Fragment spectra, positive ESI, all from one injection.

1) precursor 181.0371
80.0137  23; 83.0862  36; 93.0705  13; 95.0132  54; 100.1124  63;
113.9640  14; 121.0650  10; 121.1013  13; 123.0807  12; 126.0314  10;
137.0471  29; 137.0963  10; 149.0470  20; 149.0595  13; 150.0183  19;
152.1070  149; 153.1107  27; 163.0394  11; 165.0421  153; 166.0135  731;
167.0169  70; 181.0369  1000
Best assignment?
Reads as calcium adduct ion (CaC2H11N3O4+). Confidence 0.57. tR 2.4 min.

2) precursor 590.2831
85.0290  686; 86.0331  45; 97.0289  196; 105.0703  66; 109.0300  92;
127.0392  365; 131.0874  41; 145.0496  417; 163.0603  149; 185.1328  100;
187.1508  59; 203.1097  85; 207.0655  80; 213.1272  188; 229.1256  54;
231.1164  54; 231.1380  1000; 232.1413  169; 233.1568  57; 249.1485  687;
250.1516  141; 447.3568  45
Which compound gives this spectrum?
C27H44NO13+; most likely C27H40O13 as [M+NH4]+. No structure assigned. Confidence 0.78. tR 3.0 min.
Assigned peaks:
- 85.0290: C4H5O2+
- 97.0289: C5H5O2+
- 105.0703: C8H9+
- 127.0392: C6H7O3+
- 145.0496: C6H9O4+
- 163.0603: C6H11O5+
- 185.1328: C14H17+
- 207.0655: C11H11O4+
- 213.1272: C15H17O+
- 231.1164: C18H15+
- 231.1380: C15H19O2+
- 249.1485: C15H21O3+

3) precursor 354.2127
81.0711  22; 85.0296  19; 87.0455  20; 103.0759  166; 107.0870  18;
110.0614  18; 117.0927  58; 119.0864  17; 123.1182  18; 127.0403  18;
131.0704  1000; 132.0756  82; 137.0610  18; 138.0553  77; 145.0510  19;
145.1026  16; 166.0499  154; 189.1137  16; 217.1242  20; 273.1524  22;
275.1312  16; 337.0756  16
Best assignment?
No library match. Ranked ion formulas (unconfirmed): C15H32NO8+ 0.56. If right, neutral C15H28O8, [M+NH4]+. Assuming C15H32NO8+: main product ions: 166.0499 C8H8NO3+, 131.0704 C6H11O3+, 103.0759 C5H11O2+. tR 3.0 min.

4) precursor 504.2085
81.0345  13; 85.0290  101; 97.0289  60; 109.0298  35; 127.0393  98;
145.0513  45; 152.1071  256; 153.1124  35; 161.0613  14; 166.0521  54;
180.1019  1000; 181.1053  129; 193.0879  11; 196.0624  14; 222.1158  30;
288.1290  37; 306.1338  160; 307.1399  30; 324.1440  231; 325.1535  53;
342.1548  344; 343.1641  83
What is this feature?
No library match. No confident formula. Losses from the precursor: C6H10O5 to 342.1548, C12H20O10 to 180.1019. Small ions: 127.0393 C6H7O3+, 97.0289 C5H5O2+, 85.0290 C4H5O2+. tR 2.7 min.

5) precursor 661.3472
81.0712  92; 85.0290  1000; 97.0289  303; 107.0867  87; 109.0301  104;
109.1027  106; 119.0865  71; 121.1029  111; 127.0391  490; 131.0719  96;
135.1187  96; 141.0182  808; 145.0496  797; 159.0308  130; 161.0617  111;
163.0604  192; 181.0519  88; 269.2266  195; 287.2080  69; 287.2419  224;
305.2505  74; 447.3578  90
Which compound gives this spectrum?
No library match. No confident formula. Small ions: 127.0391 C6H7O3+, 119.0865 C9H11+, 97.0289 C5H5O2+, 85.0290 C4H5O2+. tR 3.2 min.

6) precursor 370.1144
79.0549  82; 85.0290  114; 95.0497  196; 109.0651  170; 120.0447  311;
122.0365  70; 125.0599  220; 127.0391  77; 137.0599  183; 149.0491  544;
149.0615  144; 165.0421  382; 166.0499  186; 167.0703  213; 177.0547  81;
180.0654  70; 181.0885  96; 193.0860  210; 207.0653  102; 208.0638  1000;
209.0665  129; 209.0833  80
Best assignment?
C16H20NO9+; most likely C16H19NO9 as [M+H]+. No structure assigned. Confidence 0.75. tR 2.4 min.
Assigned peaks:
- 79.0549: C6H7+
- 85.0290: C4H5O2+
- 95.0497: C6H7O+
- 109.0651: C7H9O+
- 120.0447: C7H6NO+
- 125.0599: C7H9O2+
- 127.0391: C6H7O3+
- 137.0599: C8H9O2+
- 165.0421: C8H7NO3+•
- 166.0499: C8H8NO3+
- 167.0703: C9H11O3+
- 177.0547: C10H9O3+
- 180.0654: C9H10NO3+
- 193.0860: C11H13O3+
- 207.0653: C11H11O4+

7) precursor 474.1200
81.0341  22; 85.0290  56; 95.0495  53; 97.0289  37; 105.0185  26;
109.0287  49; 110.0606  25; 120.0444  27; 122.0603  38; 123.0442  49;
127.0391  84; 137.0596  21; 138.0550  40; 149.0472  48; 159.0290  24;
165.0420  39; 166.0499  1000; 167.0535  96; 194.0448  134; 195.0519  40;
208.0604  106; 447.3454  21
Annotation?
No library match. No confident formula. Small ions: 127.0391 C6H7O3+, 95.0495 C6H7O+, 85.0290 C4H5O2+. tR 2.5 min.

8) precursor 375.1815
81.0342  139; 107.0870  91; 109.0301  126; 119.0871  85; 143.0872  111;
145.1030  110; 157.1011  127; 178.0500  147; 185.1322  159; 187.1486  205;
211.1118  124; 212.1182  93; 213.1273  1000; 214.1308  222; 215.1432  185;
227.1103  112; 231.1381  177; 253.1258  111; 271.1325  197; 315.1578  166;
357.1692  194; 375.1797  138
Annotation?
Best ion formula, uncertain: C21H27O6+. This ion alone may not settle the call. Confidence 0.65. tR 3.3 min.
Assigned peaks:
- 81.0342: C5H5O+
- 157.1011: C12H13+
- 185.1322: C14H17+
- 187.1486: C14H19+
- 211.1118: C15H15O+
- 213.1273: C15H17O+
- 215.1432: C15H19O+
- 231.1381: C15H19O2+
- 271.1325: C17H19O3+
- 357.1692: C21H25O5+ (H2O lost)
- 375.1797: precursor

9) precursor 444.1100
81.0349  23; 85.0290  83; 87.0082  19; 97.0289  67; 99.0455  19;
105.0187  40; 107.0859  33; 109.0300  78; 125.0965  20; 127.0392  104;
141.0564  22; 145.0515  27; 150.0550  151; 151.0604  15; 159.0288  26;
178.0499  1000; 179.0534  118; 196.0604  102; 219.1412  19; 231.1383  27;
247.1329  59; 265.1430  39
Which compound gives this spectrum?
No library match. No confident formula. Small ions: 127.0392 C6H7O3+, 97.0289 C5H5O2+, 85.0290 C4H5O2+. tR 2.3 min.

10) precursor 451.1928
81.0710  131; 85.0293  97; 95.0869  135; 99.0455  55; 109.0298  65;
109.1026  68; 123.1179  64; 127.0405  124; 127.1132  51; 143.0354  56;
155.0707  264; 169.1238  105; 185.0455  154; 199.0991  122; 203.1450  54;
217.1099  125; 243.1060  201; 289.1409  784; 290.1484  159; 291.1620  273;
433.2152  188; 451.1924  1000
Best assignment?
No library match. No confident formula. Losses from the precursor: C6H10O5 to 289.1409. Small ions: 155.0707 C8H11O3+. tR 3.1 min.

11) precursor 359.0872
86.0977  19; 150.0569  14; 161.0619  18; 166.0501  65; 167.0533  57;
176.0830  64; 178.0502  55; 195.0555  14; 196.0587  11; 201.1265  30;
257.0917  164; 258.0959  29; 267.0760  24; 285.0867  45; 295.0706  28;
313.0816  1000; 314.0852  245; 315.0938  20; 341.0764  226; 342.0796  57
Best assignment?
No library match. Ranked ion formulas (unconfirmed): C18H16FN2O3S+ 0.50. Losses from the precursor: H2O to 341.0764, CH2O2 to 313.0816. tR 2.3 min.

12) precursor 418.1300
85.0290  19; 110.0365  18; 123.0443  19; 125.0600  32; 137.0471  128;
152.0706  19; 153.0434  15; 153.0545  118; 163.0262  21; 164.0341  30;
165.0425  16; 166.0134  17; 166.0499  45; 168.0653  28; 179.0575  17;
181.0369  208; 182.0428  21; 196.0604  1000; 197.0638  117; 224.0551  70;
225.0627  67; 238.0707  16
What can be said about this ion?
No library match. Ranked ion formulas (unconfirmed): C19H25NNaO6S+ 0.09. tR 2.3 min.

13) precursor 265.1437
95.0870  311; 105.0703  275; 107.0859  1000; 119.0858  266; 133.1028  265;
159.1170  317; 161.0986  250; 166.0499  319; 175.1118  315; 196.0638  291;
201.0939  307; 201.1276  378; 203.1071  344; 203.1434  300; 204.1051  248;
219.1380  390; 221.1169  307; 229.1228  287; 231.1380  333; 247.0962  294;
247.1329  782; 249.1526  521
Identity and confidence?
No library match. No confident formula. Losses from the precursor: H2O to 247.1329, 2 H2O to 229.1228, CH2O2 to 219.1380, CH2O2 + H2O to 201.1276. Small ions: 159.1170 C12H15+, 119.0858 C9H11+, 107.0859 C8H11+, 105.0703 C8H9+. tR 2.7 min.

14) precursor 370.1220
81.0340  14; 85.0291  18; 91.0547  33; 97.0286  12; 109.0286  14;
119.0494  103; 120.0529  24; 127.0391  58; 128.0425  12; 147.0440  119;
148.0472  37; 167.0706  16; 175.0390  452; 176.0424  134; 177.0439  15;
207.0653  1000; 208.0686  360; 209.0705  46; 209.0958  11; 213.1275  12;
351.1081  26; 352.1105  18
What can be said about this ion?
Best ion formula, uncertain: C17H21O9+. The selected precursor is its M+1 isotope peak. Confidence 0.76. tR 3.1 min.

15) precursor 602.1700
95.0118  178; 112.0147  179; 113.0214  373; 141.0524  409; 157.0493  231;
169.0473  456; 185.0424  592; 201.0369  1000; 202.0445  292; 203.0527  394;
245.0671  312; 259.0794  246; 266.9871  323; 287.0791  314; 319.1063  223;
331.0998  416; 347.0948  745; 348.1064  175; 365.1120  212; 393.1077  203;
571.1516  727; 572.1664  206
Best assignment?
C23H33NNaO16+; most likely C23H33NO16 as [M+Na]+. No structure assigned. This ion alone may not settle the call. Confidence 0.89. tR 2.2 min.
Assigned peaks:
- 113.0214: C3H6NaO3+
- 141.0524: C5H10NaO3+
- 157.0493: C7H9O4+
- 169.0473: C6H10NaO4+
- 185.0424: C6H10NaO5+
- 201.0369: C6H10NaO6+
- 203.0527: C6H12NaO6+
- 245.0671: C10H13O7+
- 259.0794: C9H16NaO7+
- 266.9871: C6H5NO11+•
- 287.0791: C15H13NO5+•
- 319.1063: C16H17NO6+•
- 331.0998: C12H20NaO9+
- 347.0948: C12H20NaO10+
- 348.1064: C15H19NNaO7+
- 365.1120: C17H19NO8+•
- 571.1516: C22H30NNaO15+•

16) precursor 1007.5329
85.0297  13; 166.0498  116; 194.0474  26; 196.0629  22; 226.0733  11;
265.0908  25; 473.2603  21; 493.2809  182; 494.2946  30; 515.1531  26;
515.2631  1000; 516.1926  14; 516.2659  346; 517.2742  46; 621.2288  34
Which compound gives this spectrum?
C56H72N8NaO8+; most likely C28H36N4O4 as [2M+Na]+. No structure assigned. This ion alone may not settle the call. Confidence 0.76. tR 2.3 min.
Assigned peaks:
- 166.0498: C8H8NO3+

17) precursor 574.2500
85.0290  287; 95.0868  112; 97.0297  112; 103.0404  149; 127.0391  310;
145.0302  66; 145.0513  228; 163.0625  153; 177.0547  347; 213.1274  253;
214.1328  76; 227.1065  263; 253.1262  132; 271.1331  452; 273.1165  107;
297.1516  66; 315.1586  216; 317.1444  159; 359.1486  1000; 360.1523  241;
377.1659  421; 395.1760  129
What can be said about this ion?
Composition C26H40NO13+; not identified further. Confidence 0.90. tR 3.3 min.
Assigned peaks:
- 85.0290: C4H5O2+
- 127.0391: C6H7O3+
- 163.0625: C9H9NO2+•
- 177.0547: C10H9O3+
- 213.1274: C15H17O+
- 227.1065: C15H15O2+
- 271.1331: C17H19O3+
- 273.1165: C19H15NO+•
- 315.1586: C19H23O4+
- 317.1444: C11H25O10+
- 377.1659: C13H29O12+

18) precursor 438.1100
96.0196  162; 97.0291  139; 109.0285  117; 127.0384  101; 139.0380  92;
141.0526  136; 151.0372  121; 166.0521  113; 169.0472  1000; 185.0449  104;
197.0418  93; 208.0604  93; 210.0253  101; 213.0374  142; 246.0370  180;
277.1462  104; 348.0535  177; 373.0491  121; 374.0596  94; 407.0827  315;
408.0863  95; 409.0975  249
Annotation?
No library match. No confident formula. Small ions: 109.0285 C6H5O2+, 97.0291 C5H5O2+, 96.0196 C3H2N3O+. tR 2.7 min.

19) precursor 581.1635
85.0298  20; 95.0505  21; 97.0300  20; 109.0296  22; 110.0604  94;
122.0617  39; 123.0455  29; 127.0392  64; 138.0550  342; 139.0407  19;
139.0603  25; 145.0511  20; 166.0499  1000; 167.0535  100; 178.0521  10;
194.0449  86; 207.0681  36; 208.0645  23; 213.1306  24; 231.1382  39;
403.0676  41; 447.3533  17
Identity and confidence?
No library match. No confident formula. Small ions: 138.0550 C7H8NO2+, 127.0392 C6H7O3+, 110.0604 C6H8NO+. tR 3.0 min.

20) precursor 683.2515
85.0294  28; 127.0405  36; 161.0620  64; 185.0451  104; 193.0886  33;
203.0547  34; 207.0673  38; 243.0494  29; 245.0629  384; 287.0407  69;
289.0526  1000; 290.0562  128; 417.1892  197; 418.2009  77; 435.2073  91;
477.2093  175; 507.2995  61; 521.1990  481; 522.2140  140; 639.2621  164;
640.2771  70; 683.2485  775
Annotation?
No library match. No confident formula. Losses from the precursor: CO2 to 639.2621, C6H10O5 to 521.1990. tR 3.1 min.

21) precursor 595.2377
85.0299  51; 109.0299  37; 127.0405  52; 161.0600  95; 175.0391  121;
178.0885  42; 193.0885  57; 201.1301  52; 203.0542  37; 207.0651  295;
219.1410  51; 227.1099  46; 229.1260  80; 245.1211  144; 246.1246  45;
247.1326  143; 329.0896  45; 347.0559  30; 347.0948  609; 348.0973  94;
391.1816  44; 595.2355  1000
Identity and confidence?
Best ion formula, uncertain: C27H40NaO13+. This ion alone may not settle the call. Confidence 0.73. tR 3.0 min.
Assigned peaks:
- 161.0600: C10H9O2+
- 175.0391: C10H7O3+
- 207.0651: C11H11O4+
- 247.1326: C15H19O3+
- 347.0948: C12H20NaO10+
- 391.1816: C14H31O12+
- 595.2355: precursor

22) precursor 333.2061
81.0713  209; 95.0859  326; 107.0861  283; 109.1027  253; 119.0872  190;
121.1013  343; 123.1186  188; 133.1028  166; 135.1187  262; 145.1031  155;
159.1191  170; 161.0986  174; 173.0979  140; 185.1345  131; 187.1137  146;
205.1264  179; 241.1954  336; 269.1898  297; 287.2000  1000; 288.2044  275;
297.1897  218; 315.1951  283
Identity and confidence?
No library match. Ranked ion formulas (unconfirmed): C20H29O4+ 0.93. If right, neutral C20H28O4, [M+H]+. Assuming C20H29O4+: peaks explained: 315.1951 C20H27O3+, 287.2000 C19H27O2+, 269.1898 C19H25O+, 241.1954 C18H25+, 121.1013 C9H13+, 107.0861 C8H11+, 95.0859 C7H11+. Losses from the precursor: CH2O2 + H2O to 269.1898. tR 3.1 min.

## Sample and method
Species: Zea mays
Instrument: Q-Exactive
Study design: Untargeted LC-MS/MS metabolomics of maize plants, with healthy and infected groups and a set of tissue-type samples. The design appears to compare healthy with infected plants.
Method: Q-Exactive LC-MS/MS
Health: infected
Data set: 3D-Maize I
Keywords: Maize, Metabolomics, LC-MS/MS
